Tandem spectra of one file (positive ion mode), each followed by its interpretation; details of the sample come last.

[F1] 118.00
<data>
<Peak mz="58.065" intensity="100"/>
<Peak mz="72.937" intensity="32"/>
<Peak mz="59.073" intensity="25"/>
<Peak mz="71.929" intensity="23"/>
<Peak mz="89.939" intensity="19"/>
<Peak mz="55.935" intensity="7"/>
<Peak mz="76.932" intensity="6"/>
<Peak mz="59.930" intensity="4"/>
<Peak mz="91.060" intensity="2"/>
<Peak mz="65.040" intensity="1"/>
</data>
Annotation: Reads as inorganic or metal-containing ion. (p = 0.80). Retention 250 s.

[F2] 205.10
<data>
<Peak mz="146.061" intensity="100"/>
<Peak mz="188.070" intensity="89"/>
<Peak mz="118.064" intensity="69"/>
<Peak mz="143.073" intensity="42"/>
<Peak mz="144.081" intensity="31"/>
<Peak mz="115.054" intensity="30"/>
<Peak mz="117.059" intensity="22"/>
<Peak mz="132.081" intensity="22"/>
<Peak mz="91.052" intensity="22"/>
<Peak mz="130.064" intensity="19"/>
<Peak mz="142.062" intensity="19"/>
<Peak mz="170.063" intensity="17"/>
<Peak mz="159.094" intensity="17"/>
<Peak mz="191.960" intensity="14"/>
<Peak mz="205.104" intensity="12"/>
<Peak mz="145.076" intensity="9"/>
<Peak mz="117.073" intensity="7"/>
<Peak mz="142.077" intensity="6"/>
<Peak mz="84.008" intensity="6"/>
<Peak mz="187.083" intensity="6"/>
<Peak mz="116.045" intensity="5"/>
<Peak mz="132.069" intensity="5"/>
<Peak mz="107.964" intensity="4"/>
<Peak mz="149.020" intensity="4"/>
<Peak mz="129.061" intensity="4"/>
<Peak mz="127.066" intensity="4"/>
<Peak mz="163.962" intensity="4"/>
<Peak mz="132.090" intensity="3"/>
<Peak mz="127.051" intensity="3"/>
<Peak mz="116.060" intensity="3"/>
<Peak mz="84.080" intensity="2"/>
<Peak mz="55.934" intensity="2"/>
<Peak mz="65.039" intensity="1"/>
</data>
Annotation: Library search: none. No confident formula. By mass alone: 115.054 C9H7+. Retention 250 s.

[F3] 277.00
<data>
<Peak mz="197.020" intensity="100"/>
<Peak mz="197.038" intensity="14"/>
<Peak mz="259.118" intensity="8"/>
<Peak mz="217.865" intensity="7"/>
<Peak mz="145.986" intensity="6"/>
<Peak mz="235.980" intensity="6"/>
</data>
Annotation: Reads as inorganic or metal-containing ion. A better scan would help confirm this. (p = 0.78). Retention 250 s.

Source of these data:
Source: Mus musculus
MS platform: ABI Sciex 5600 TripleTOF
Sample metadata: treatment: none (chow diet); genotype: Ahr heterozygous (Ahr+/-); material: serum
Title: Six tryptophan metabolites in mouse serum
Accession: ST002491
